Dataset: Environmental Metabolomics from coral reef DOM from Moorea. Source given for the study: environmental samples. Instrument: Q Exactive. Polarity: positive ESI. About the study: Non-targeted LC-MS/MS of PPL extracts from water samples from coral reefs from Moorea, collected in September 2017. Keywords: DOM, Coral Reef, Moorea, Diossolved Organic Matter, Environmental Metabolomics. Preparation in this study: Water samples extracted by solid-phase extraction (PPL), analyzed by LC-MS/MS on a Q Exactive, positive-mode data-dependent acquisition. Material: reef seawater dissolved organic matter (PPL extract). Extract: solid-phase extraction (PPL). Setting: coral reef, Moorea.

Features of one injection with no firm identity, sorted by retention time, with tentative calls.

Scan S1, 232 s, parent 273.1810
273.1810/1490 [C13H25N2O4+ (precursor)]
241.1549/1964 [C12H21N2O3+ (CH4O lost)]
224.1284/736 [C12H18NO3+ (CH7NO lost)]
206.1178/450 [C12H16NO2+ (CH9NO2 lost)]
143.0704/402 [C7H11O3+]
131.1180/505 [C6H15N2O+]
128.0707/263
115.0754/667 [C6H11O2+]
114.0914/10000 [C6H12NO+]
111.0442/1109 [C6H7O2+]
96.0808/585 [C6H10N+]
What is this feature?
Likely formula C13H24N2O4 ([M+H]+, ion C13H25N2O4+). Likely class: Fatty Acyls. (p = 0.99).
Chance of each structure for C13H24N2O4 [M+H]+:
  NC(=O)CCCCCNC(=O)CCCCCC(=O)O (in silico), p=7%
  COC(=O)CCCCC(=O)NCCCCCC(N)=O (in silico), p=5%
  other, p=88%

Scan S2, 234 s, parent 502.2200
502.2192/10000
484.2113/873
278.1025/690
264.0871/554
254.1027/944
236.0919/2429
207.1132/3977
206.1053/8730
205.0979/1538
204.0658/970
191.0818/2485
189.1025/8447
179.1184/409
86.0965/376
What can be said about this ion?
Formula candidates: C25H32N3O8+ (93% of fragment height). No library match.

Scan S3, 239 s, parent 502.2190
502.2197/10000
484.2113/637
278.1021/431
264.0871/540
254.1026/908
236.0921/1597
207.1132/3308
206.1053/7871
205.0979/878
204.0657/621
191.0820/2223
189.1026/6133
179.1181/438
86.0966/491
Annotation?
Formula candidates: C25H32N3O8+ (88% of fragment height). Top candidate: [M+H]+ of C25H31N3O8. Assuming C25H32N3O8+: assigned ions: 278.1021 C14H16NO5+, 264.0871 C13H14NO5+, 254.1026 C12H16NO5+, 236.0921 C12H14NO4+, 207.1132 C11H15N2O2+, 205.0979 C11H13N2O2+, 204.0657 C11H10NO3+, 191.0820 C10H11N2O2+, 189.1026 C11H13N2O+, 179.1181 C10H15N2O+, 86.0966 C5H12N+. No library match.

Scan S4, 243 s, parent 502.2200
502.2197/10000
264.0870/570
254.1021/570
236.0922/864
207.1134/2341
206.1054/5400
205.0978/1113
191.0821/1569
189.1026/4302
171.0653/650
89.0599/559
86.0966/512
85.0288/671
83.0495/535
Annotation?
By mass alone: 171.0653 C8H11O4+, 89.0599 C4H9O2+, 86.0966 C5H12N+, 85.0288 C4H5O2+, 83.0495 C5H7O+. Formula candidates: C25H32N3O8+ (100% of fragment height). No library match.

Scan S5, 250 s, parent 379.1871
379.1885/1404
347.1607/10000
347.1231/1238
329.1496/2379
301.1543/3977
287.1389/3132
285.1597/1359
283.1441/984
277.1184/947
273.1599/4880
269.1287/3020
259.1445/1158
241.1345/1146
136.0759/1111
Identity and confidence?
Mass differences fit CH4O to 347.1607. Formula candidates: C19H27N2O6+ (96% of fragment height). Top candidate: [M+H]+ of C19H26N2O6. Assuming C19H27N2O6+: assigned ions: 347.1607 C18H23N2O5+, 329.1496 C18H21N2O4+, 301.1543 C17H21N2O3+, 287.1389 C16H19N2O3+, 285.1597 C17H21N2O2+, 283.1441 C17H19N2O2+, 277.1184 C14H17N2O4+, 273.1599 C16H21N2O2+, 269.1287 C16H17N2O2+, 259.1445 C15H19N2O2+, 241.1345 C15H17N2O+, 136.0759 C8H10NO+. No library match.

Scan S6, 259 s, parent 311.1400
294.1122/4324 [C18H16NO3+ (NH3 lost)]
279.1347/565
251.1108/557
248.1074/483 [C17H14NO+ (CH5NO2 lost)]
234.0917/2263 [C16H12NO+ (C2H7NO2 lost)]
206.0969/269
205.0978/1376 [C11H13N2O2+]
200.0708/526 [C12H10NO2+]
188.0708/4011 [C11H10NO2+]
154.0502/787 [C7H8NO3+]
146.0602/646 [C9H8NO+]
144.0808/252
130.0653/10000 [C9H8N+]
107.0492/3118 [C7H7O+]
Annotation?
[M+H]+ of C18H18N2O3; a weak lead is O=C(O)C(Cc1c[nH]c2ccccc12)NCc1ccc(O)cc1 or something close to it. (p = 0.52).
Chance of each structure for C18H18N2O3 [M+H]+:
  O=C(O)C(Cc1c[nH]c2ccccc12)NCc1ccc(O)cc1, p=31%
  other, p=69%

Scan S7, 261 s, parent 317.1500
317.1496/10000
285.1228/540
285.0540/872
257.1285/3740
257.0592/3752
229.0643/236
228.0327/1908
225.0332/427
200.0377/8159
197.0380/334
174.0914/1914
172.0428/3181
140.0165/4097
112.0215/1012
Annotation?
Ion formula probably C17H21N2O4+. This scan alone may not settle the call.

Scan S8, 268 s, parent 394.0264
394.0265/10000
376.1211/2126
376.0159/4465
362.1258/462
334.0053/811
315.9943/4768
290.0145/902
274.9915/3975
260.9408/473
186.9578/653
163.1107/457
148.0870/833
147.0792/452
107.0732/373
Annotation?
Mass differences fit H2O to 376.0159, C2H4O2 to 334.0053. Formula candidates: C16H13ClN3O5S+ (83% of fragment height). Top candidate: [M+H]+ of C16H12ClN3O5S. Assuming C16H13ClN3O5S+: assigned ions: 376.0159 C16H11ClN3O4S+, 334.0053 C14H9ClN3O3S+, 315.9943 C14H7ClN3O2S+, 290.0145 C13H9ClN3OS+, 186.9578 C2H4ClN2O4S+, 148.0870 C8H10N3+. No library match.

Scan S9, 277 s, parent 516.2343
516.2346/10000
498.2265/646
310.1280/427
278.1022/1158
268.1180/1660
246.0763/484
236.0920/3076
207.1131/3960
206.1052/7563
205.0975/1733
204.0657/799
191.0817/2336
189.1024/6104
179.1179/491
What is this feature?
Formula candidates: C26H34N3O8+ (94% of fragment height). Top candidate: [M+H]+ of C26H33N3O8. Assuming C26H34N3O8+: fragment formulas: 310.1280 C15H20NO6+, 278.1022 C14H16NO5+, 268.1180 C13H18NO5+, 246.0763 C13H12NO4+, 236.0920 C12H14NO4+, 207.1131 C11H15N2O2+, 205.0975 C11H13N2O2+, 204.0657 C11H10NO3+, 191.0817 C10H11N2O2+, 189.1024 C11H13N2O+, 179.1179 C10H15N2O+. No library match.

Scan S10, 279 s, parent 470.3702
453.3439/10000 [C24H45N4O4+ (NH3 lost)]
435.3333/2607 [C24H43N4O3+ (H2O + NH3 lost)]
336.2282/743
326.2802/388
226.1915/734 [C12H24N3O+]
210.1490/1688 [C12H20NO2+]
209.1650/1947 [C12H21N2O+]
182.1540/451 [C11H20NO+]
100.1121/1609 [C6H14N+]
Which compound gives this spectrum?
Tentatively O=C1CCCCC(=O)NCCCCCCNC(=O)CCCCC(=O)NCCCCCCN1 (C24H44N4O4, [M+NH4]+). Likely class: Lactams. (p = 0.68).
Chance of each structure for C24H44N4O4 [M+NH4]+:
  O=C1CCCCC(=O)NCCCCCCNC(=O)CCCCC(=O)NCCCCCCN1, p=68%
  other, p=32%

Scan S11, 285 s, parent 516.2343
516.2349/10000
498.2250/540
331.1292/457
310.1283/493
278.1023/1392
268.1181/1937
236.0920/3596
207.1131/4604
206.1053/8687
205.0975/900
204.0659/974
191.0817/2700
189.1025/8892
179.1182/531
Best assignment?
Formula candidates: C26H34N3O8+ (96% of fragment height). Top candidate: [M+H]+ of C26H33N3O8. Assuming C26H34N3O8+: assigned ions: 498.2250 C26H32N3O7+, 331.1292 C17H19N2O5+, 310.1283 C15H20NO6+, 278.1023 C14H16NO5+, 268.1181 C13H18NO5+, 236.0920 C12H14NO4+, 207.1131 C11H15N2O2+, 205.0975 C11H13N2O2+, 204.0659 C11H10NO3+, 191.0817 C10H11N2O2+, 189.1025 C11H13N2O+, 179.1182 C10H15N2O+. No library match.

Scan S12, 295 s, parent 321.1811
321.1808/3940 [C17H25N2O4+ (precursor)]
289.1543/10000 [C16H21N2O3+ (CH4O lost)]
289.1194/1002
279.1340/209
271.0601/222
261.1224/222
257.1274/267
243.0653/376
229.1344/1028 [C14H17N2O+ (C3H8O3 lost)]
151.0632/306
Best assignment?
Ion formula probably C17H25N2O4+. (p = 0.74)

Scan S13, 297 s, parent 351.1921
351.1916/1454 [C18H27N2O5+ (precursor)]
333.1380/1268
319.1647/10000 [C17H23N2O4+ (CH4O lost)]
319.1273/1940
301.1179/1128
287.1390/7935 [C16H19N2O3+ (C2H8O2 lost)]
273.1175/603
245.1266/700
164.0705/583 [C9H10NO2+]
150.0552/2385 [C8H8NO2+]
138.0912/786 [C8H12NO+]
136.0754/579 [C8H10NO+]
122.0601/913 [C7H8NO+]
86.0966/687 [C5H12N+]
Identity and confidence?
Ion formula probably C18H27N2O5+. (p = 0.72)

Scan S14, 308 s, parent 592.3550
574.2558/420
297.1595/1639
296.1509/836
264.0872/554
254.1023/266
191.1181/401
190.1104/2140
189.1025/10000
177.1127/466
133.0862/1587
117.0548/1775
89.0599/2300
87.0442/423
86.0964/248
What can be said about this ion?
Ion formula probably C25H54NO14+. This scan alone may not settle the call.

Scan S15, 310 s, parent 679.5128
679.5128/10000 [C36H67N6O6+ (precursor)]
661.5017/2747 [C36H65N6O5+ (H2O lost)]
548.4175/1288 [C30H54N5O4+]
435.3323/1136 [C24H43N4O3+]
341.2444/644
339.2755/709 [C18H35N4O2+]
322.2491/1813 [C18H32N3O2+]
228.1597/1632 [C12H22NO3+]
226.1916/809 [C12H24N3O+]
209.1651/3032 [C12H21N2O+]
114.0915/3887 [C6H12NO+]
113.1072/489 [C6H13N2+]
96.0809/1015 [C6H10N+]
89.0597/490
What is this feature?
Ion formula probably C36H67N6O6+. This scan alone may not settle the call. (p = 0.79)

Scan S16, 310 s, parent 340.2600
331.2542/956
323.1498/897
322.2480/1057
322.1269/740
308.1490/911
308.1133/1617
305.1384/1208
294.1706/956
290.1031/859
248.0924/711
209.1651/1493 [C12H21N2O+]
114.0915/10000 [C6H12NO+]
99.0442/1088 [C5H7O2+]
96.0809/1100 [C6H10N+]
Best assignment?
Likely formula C18H33N3O3 ([M+H]+, ion C18H34N3O3+). This scan alone may not settle the call. (p = 0.83).
Chance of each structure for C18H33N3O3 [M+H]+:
  O=C1CCCCCNC(=O)CCCCCNC(=O)CCCCCN1, p=20%
  other, p=80%

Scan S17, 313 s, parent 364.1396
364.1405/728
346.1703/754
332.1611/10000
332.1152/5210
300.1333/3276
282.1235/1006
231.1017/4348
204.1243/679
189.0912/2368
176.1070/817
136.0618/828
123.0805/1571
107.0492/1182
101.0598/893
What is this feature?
Reads as metal adduct ion. (p = 0.51)

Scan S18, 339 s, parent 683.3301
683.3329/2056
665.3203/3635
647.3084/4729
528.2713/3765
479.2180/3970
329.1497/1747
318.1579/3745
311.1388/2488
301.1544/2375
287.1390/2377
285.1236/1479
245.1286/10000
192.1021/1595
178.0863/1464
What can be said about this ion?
Mass differences fit H2O to 665.3203, 2 H2O to 647.3084. Formula candidates: C38H46F3N2O6+ (100% of fragment height); C35H47N4O10+ (100% of fragment height). Top candidate: [M+H]+ of C38H45F3N2O6. Assuming C38H46F3N2O6+: fragments: 665.3203 C38H44F3N2O5+, 647.3084 C38H42F3N2O4+, 479.2180 C27H31N2O6+, 329.1497 C18H21N2O4+, 311.1388 C18H19N2O3+, 301.1544 C17H21N2O3+, 287.1390 C16H19N2O3+, 285.1236 C16H17N2O3+, 245.1286 C14H17N2O2+, 192.1021 C11H14NO2+, 178.0863 C10H12NO2+. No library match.

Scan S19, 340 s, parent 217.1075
185.0808/527 [C9H13O4+ (CH4O lost)]
143.0339/2910 [C6H7O4+ (C4H10O lost)]
129.0182/10000 [C5H5O4+ (C5H12O lost)]
119.0339/1025 [C4H7O4+ (C6H10O lost)]
111.0077/440 [C5H3O3+]
101.0233/2123 [C4H5O3+]
What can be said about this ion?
Likely formula C10H16O5 ([M+H]+, ion C10H17O5+). Likely class: Keto acids and derivatives. (p = 0.84)

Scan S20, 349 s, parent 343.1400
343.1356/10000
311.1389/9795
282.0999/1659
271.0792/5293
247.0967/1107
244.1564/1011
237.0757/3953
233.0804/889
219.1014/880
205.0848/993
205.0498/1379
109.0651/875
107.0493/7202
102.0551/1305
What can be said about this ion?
By mass alone: 109.0651 C7H9O+, 107.0493 C7H7O+, 102.0551 C4H8NO2+. No formula scored well. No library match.

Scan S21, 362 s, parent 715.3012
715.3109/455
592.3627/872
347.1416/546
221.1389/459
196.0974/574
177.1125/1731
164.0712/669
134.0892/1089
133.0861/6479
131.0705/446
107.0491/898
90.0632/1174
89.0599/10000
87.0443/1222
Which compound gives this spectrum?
By mass alone: 133.0861 C6H13O3+, 107.0491 C7H7O+, 89.0599 C4H9O2+, 87.0443 C4H7O2+. Often a marker: 133.0861 (polyethylene glycol unit), 89.0599 (polyethylene glycol unit); isomers are possible. Formula candidates: C35H47N4O10S+ (76% of fragment height). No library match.

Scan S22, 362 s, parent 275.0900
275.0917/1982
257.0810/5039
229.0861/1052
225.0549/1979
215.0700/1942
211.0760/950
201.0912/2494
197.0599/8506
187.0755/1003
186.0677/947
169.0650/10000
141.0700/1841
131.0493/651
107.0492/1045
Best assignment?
Mass differences fit C2H4O2 to 215.0700. By mass alone: 141.0700 C11H9+, 107.0492 C7H7O+. No formula scored well. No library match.

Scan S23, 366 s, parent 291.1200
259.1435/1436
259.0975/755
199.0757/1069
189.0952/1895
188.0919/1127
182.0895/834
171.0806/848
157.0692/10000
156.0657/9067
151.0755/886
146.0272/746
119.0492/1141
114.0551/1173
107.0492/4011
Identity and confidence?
By mass alone: 156.0657 C7H10NO3+, 151.0755 C9H11O2+, 114.0551 C5H8NO2+, 107.0492 C7H7O+. No formula scored well. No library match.

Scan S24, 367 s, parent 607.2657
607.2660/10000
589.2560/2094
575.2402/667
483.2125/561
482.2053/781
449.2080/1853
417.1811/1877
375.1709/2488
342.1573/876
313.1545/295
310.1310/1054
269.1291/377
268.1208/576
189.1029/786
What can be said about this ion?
Mass differences fit H2O to 589.2560, CH4O to 575.2402. Formula candidates: C33H39N2O9+ (100% of fragment height). Top candidate: [M+H]+ of C33H38N2O9. Assuming C33H39N2O9+: peaks explained: 589.2560 C33H37N2O8+, 575.2402 C32H35N2O8+, 483.2125 C26H31N2O7+, 449.2080 C26H29N2O5+, 417.1811 C25H25N2O4+, 375.1709 C23H23N2O3+, 313.1545 C18H21N2O3+, 269.1291 C16H17N2O2+, 189.1029 C11H13N2O+. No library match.

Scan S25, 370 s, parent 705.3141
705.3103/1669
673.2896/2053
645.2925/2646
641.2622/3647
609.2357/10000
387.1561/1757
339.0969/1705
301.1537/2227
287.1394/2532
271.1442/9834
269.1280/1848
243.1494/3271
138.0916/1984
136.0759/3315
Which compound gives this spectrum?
Mass differences fit CH4O to 673.2896, C2H4O2 to 645.2925. Formula candidates: C38H49N4O5S2+ (100% of fragment height). Top candidate: [M+H]+ of C38H48N4O5S2. Assuming C38H49N4O5S2+: fragments: 673.2896 C37H45N4O4S2+, 645.2925 C36H45N4O3S2+, 641.2622 C36H41N4O3S2+, 609.2357 C35H37N4O2S2+, 387.1561 C21H27N2OS2+, 339.0969 C18H15N2O5+, 301.1537 C9H25N4O5S+, 243.1494 C15H19N2O+, 138.0916 C8H12NO+, 136.0759 C8H10NO+. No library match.

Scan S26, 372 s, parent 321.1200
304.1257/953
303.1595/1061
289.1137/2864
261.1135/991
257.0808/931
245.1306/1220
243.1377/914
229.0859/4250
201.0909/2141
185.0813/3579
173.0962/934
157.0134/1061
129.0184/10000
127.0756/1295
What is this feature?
By mass alone: 157.0134 C6H5O5+, 129.0184 C5H5O4+, 127.0756 C7H11O2+. No formula scored well. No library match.

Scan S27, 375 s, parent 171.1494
171.1493/10000 [C9H19N2O+ (precursor)]
153.1275/982
143.0491/398
139.0756/181
135.1169/804
115.0542/238
111.0805/251
109.1012/1094 [C8H13+ (CH6N2O lost)]
107.0856/336 [C8H11+ (CH8N2O lost)]
97.0648/299 [C6H9O+ (C3H10N2 lost)]
95.0855/748 [C7H11+ (C2H8N2O lost)]
93.0699/334 [C7H9+ (C2H10N2O lost)]
89.0710/6797 [C3H9N2O+ (C6H10 lost)]
83.0857/1165 [C6H11+ (C3H8N2O lost)]
Which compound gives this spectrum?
Likely formula C9H18N2O ([M+H]+, ion C9H19N2O+). (p = 0.86).
Chance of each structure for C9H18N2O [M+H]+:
  3-Cyclohexyl-1,1-dimethylurea, CN(C)C(=O)NC1CCCCC1, p=14%
  1-Cyclohexyl-3-ethylurea, CCNC(=O)NC1CCCCC1, p=5%
  other, p=81%

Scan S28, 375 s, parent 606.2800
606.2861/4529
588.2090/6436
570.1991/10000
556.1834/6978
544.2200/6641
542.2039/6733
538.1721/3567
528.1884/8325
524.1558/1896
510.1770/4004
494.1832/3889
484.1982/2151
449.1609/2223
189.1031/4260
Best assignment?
No formula scored well. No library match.

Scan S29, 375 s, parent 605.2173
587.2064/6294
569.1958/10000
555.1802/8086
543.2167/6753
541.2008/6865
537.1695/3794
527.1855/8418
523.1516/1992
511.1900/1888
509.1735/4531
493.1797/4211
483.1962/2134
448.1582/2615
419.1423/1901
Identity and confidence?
Mass differences fit H2O to 587.2064, 2 H2O to 569.1958, CH2O2 + H2O to 541.2008. Formula candidates: C23H38N2NaO15+ (100% of fragment height). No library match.
